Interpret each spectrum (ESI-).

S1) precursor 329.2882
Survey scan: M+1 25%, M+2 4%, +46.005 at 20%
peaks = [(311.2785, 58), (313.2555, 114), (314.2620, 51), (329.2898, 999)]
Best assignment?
Ion formula probably C20H41OS-. A better scan would help confirm this. Retention time: 8.8 min.

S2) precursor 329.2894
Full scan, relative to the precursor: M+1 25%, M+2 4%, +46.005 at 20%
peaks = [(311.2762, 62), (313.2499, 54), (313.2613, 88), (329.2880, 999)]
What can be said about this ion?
Ion formula probably C20H41OS-. A better scan would help confirm this. Retention time: 8.8 min.

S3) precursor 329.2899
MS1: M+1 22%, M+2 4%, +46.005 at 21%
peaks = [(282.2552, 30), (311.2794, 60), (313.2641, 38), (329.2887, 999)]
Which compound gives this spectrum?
Ion formula probably C20H41OS-. A better scan would help confirm this. Retention time: 8.9 min.

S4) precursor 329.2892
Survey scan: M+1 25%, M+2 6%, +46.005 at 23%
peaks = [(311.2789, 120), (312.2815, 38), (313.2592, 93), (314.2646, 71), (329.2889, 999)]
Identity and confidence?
Ion formula probably C20H41OS-. A better scan would help confirm this. Retention time: 8.9 min.
Peak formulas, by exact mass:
- 311.2789 C20H39S- (H2O lost)
- 329.2889 precursor

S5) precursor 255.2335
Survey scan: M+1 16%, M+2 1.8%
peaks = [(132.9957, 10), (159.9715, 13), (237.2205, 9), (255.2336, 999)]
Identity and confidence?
Composition C16H31O2-; not identified further. A better scan would help confirm this. Retention time: 9.0 min.

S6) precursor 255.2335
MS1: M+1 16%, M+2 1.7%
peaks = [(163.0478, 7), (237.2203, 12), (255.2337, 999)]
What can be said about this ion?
Composition C16H31O2-; not identified further. A better scan would help confirm this. Retention time: 9.0 min.

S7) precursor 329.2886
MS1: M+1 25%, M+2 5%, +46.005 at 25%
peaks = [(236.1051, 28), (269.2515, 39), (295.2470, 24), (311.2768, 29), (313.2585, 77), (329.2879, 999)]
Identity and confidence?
Ion formula probably C20H41OS-. A better scan would help confirm this. Retention time: 9.0 min.
Peak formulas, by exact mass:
- 295.2470 C19H35S- (CH6O lost)
- 311.2768 C20H39S- (H2O lost)
- 313.2585 C19H37OS- (CH4 lost)
- 329.2879 precursor

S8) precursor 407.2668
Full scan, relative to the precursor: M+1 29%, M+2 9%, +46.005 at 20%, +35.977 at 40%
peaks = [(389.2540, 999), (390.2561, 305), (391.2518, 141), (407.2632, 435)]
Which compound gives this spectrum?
Composition C20H39O8-; not identified further. A better scan would help confirm this. Retention time: 9.1 min.
Peak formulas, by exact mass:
- 389.2540 C20H37O7- (H2O lost)
- 407.2632 precursor

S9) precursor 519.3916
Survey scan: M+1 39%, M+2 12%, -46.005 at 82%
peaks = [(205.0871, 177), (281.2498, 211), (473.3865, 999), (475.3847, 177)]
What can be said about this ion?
Composition C28H55O8-; not identified further. A better scan would help confirm this. Retention time: 9.2 min.
Peak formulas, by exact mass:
- 205.0871 C12H13O3-
- 281.2498 C18H33O2-
- 473.3865 C27H53O6- (CH2O2 lost)

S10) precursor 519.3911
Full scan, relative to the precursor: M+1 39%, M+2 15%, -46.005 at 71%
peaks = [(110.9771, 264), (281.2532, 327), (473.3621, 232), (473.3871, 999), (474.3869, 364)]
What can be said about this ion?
Composition C28H55O8-; not identified further. A better scan would help confirm this. Much of the strong signal is not assigned to this ion. Retention time: 9.2 min.

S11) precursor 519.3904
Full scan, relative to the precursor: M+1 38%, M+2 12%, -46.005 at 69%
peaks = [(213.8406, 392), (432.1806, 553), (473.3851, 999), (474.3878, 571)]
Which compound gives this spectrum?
Composition C28H55O8-; not identified further. Much of the strong signal is not assigned to this ion. Retention time: 9.3 min.

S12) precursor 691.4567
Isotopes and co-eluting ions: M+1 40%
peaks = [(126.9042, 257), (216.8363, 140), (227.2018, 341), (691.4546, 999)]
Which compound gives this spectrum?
Likely formula C36H69O10P ([M-H]-, ion C36H68O10P-). Retention time: 9.5 min.

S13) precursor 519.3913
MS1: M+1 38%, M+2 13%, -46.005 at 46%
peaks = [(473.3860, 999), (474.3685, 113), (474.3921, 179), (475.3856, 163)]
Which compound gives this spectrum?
Ion formula probably C28H55O8-. Retention time: 9.5 min.
Peak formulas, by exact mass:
- 473.3860 C27H53O6- (CH2O2 lost)

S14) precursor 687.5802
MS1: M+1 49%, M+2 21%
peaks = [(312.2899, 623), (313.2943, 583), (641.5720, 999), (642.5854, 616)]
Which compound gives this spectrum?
Ion formula probably C40H79O8-. A better scan would help confirm this. Retention time: 9.5 min.

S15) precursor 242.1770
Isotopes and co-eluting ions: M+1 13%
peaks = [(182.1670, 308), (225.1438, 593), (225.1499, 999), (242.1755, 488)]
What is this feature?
Likely formula C13H25NO3 ([M-H]-, ion C13H24NO3-). Class: Fatty Acyls. A better scan would help confirm this. Retention time: 9.6 min.
Peak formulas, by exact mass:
- 225.1499 C13H21O3- (NH3 lost)
- 242.1755 precursor
Chance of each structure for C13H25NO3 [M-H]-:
- 13-amino-13-oxotridecanoic acid, NC(=O)CCCCCCCCCCCC(=O)O (in silico), p=0.13
- 2-amino-4-oxotridecanoic acid, CCCCCCCCCC(=O)CC(N)C(=O)O, p=0.03
- not listed, p=0.84

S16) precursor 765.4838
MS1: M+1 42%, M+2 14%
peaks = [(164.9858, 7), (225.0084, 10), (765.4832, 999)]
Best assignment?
Ion formula probably C39H73O12S-. Class: Glycerolipids. Retention time: 9.6 min.
Peak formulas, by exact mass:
- 164.9858 C4H5O5S-
- 225.0084 C6H9O7S-
- 765.4832 precursor

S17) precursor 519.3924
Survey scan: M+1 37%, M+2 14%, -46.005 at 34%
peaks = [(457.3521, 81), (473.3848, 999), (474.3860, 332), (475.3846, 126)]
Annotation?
Ion formula probably C28H55O8-. Retention time: 9.6 min.
Peak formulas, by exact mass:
- 457.3521 C26H49O6- (C2H6O2 lost)
- 473.3848 C27H53O6- (CH2O2 lost)

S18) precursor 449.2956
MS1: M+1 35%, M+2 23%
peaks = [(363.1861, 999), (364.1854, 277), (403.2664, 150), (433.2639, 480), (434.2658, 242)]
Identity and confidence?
Candidate ion formulas, none certain: C24H41N4O2S-, score 0.14. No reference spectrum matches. Retention time: 9.6 min.

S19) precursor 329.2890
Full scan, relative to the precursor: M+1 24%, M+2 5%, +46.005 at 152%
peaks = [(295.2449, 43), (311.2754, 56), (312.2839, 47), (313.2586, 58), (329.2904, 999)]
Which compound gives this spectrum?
Ion formula probably C20H41OS-. A better scan would help confirm this. Retention time: 9.7 min.

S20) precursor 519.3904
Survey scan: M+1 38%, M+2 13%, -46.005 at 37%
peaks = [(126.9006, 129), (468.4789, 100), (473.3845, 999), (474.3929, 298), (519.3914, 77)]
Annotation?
Ion formula probably C28H55O8-. Retention time: 9.7 min.
Peak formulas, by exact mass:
- 473.3845 C27H53O6- (CH2O2 lost)
- 519.3914 precursor

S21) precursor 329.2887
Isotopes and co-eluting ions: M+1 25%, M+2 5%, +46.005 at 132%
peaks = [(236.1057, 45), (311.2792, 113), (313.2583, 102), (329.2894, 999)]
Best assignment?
Ion formula probably C20H41OS-. A better scan would help confirm this. Retention time: 9.7 min.
Peak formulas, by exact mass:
- 311.2792 C20H39S- (H2O lost)
- 313.2583 C19H37OS- (CH4 lost)
- 329.2894 precursor

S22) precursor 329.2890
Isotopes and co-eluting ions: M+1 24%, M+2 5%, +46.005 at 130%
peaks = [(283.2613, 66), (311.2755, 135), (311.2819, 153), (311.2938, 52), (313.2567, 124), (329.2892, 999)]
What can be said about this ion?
Ion formula probably C20H41OS-. A better scan would help confirm this. Retention time: 9.7 min.

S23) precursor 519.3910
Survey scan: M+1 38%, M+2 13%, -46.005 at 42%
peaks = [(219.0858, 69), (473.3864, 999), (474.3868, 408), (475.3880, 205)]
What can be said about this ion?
Composition C28H55O8-; not identified further. A better scan would help confirm this. Retention time: 9.8 min.
Peak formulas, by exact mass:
- 473.3864 C27H53O6- (CH2O2 lost)

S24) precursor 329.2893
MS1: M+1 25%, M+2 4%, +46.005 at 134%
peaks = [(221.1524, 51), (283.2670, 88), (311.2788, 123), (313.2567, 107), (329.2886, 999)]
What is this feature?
Ion formula probably C20H41OS-. A better scan would help confirm this. Retention time: 9.8 min.
Peak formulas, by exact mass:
- 311.2788 C20H39S- (H2O lost)
- 313.2567 C19H37OS- (CH4 lost)
- 329.2886 precursor

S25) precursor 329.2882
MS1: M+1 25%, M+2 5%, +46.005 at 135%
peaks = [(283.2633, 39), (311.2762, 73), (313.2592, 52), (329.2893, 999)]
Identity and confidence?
Ion formula probably C20H41OS-. A better scan would help confirm this. Retention time: 9.8 min.

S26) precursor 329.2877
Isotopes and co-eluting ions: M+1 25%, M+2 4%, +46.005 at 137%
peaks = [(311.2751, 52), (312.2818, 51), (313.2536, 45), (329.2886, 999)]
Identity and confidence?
Ion formula probably C20H41OS-. A better scan would help confirm this. Retention time: 9.9 min.

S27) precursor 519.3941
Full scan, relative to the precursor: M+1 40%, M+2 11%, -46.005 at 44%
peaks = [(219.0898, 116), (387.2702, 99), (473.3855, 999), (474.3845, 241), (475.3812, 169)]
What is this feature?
Ion formula probably C34H51N2O2-. A better scan would help confirm this. Retention time: 9.9 min.

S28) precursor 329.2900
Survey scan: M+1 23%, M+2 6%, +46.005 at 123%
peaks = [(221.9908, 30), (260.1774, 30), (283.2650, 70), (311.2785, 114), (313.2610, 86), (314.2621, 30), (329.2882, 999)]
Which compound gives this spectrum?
Ion formula probably C20H41OS-. A better scan would help confirm this. Retention time: 9.9 min.

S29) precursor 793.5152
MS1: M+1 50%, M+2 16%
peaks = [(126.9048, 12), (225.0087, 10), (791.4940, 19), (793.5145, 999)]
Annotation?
Ion formula probably C41H77O12S-. A better scan would help confirm this. Retention time: 9.9 min.

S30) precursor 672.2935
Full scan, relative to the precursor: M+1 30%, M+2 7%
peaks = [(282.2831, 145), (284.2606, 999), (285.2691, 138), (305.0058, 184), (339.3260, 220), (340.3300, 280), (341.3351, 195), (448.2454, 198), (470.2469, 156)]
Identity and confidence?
Candidate ion formulas, none certain: C28H52NO13P2-, score 0.61; C35H47NO10P-, score 0.11. If right, neutral C28H53NO13P2, [M-H]-. If C28H52NO13P2-: assigned ions: 470.2469 C27H37NO4P-, 448.2454 C21H39NO7P-, 339.3260 C22H43O2-, 284.2606 C17H34NO2-. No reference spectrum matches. Retention time: 9.9 min.

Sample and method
Source: Asparagopsis taxiformis
MS platform: Bruker timsTOF
Time: Summer
Material: gametophyte thalli
Sampling year: 2023
This injection: site: Bat galim; month: 6
Data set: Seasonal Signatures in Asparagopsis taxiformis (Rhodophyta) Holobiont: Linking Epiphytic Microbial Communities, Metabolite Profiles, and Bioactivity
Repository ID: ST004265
